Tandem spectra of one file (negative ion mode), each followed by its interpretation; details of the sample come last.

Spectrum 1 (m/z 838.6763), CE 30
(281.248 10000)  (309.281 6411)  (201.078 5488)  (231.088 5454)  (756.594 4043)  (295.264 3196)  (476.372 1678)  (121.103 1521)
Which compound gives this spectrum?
Best ion formula, uncertain: C49H92NO9-. Another ion of the same compound would help confirm this. The spectrum may be mixed. Eluted at 17.8 min.
Peak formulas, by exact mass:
- 201.078 C9H13O5-
- 231.088 C10H15O6-
- 281.248 C18H33O2-
- 295.264 C19H35O2-

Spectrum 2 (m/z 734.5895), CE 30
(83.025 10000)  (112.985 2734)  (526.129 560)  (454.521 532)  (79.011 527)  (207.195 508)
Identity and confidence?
Best ion formula, uncertain: C42H79F3NO5-. Another ion of the same compound would help confirm this. Much of the strong signal is not assigned to this ion. The spectrum may be mixed. Eluted at 18.3 min.

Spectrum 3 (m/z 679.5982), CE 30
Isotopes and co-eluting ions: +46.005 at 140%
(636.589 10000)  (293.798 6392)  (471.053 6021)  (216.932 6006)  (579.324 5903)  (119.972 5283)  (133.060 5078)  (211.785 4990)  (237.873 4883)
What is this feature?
Reads as inorganic or metal-containing ion. Eluted at 17.9 min.

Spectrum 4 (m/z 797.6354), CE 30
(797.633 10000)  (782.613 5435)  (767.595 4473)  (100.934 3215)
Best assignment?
Best ion formula, uncertain: C54H83O4-. What was isolated is the M+2 isotope of that ion. The spectrum may be mixed. Eluted at 18.6 min.

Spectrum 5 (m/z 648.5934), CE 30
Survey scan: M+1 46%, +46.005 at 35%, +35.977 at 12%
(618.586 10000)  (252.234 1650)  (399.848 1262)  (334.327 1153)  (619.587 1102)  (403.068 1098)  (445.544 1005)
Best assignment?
Best ion formula, uncertain: C41H78NO4-. Another ion of the same compound would help confirm this. Eluted at 18.5 min.

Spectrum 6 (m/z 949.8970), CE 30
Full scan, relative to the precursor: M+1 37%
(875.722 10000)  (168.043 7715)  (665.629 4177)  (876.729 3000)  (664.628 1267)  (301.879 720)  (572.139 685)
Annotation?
Best ion formula, uncertain: C60H118NO6-. What was isolated is the M+1 isotope of that ion. Eluted at 18.6 min.

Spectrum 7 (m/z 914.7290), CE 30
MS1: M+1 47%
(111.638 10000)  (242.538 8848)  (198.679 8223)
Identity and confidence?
The ion is C52H100NO11-. This scan alone may not settle the call. Much of the strong signal is not assigned to this ion. Eluted at 18.8 min.

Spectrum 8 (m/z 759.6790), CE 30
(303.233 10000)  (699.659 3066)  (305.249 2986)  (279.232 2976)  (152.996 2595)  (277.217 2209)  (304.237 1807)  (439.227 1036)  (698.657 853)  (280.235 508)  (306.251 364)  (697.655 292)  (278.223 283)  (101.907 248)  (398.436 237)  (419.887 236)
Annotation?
Precursor loses C2H4O2 to 699.659. Candidate ion formulas, none certain: C49H92O3P- (score 0.12, explains 58%). The spectrum may be mixed. Eluted at 18.8 min.

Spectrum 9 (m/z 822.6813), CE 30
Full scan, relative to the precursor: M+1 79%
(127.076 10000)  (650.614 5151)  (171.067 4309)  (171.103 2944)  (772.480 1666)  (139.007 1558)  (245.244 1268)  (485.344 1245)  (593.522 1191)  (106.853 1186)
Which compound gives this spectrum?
Unassigned. Eluted at 18.3 min.

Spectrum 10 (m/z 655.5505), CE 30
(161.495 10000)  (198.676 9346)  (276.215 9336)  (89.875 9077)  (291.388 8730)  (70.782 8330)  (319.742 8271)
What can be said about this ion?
Best ion formula, uncertain: C39H75O7-. Much of the strong signal is not assigned to this ion. Eluted at 18.4 min.

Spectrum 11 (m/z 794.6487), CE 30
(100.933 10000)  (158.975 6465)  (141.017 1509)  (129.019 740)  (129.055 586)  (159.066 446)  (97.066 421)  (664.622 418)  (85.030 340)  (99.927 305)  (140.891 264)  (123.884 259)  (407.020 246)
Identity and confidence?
No annotation. The spectrum may be mixed. Eluted at 18.7 min.

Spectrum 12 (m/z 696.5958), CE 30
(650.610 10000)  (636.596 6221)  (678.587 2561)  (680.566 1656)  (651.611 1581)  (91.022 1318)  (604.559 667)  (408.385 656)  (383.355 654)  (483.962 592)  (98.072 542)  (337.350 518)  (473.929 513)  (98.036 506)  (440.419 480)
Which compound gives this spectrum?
Reads as inorganic or metal-containing ion. The spectrum may be mixed. Eluted at 18.1 min.

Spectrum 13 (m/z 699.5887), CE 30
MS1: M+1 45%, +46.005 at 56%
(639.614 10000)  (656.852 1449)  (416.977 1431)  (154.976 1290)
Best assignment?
Reads as inorganic or metal-containing ion. Eluted at 18.0 min.

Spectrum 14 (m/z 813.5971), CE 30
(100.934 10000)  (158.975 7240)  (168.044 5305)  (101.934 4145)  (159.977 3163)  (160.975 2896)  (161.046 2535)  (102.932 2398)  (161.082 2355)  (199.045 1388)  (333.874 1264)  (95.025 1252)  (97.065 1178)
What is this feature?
Not annotated. Eluted at 18.3 min.

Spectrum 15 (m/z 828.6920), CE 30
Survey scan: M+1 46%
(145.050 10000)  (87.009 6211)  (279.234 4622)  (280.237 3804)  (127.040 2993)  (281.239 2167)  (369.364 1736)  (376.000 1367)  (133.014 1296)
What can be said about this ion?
No confident match or formula. Eluted at 18.4 min.

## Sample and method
Source: Caenorhabditis elegans
MS platform: Thermo Orbitrap ID-X Tribrid
Study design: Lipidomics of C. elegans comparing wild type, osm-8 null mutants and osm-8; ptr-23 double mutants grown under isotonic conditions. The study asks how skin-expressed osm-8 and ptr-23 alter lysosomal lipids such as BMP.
Method: negative mode lipidomics, C18
Time: day 1 adult
Medium: NGM plates with OP50, 51 mM NaCl
Genotype: wild type
Material: whole worms (day 1 adults)
Data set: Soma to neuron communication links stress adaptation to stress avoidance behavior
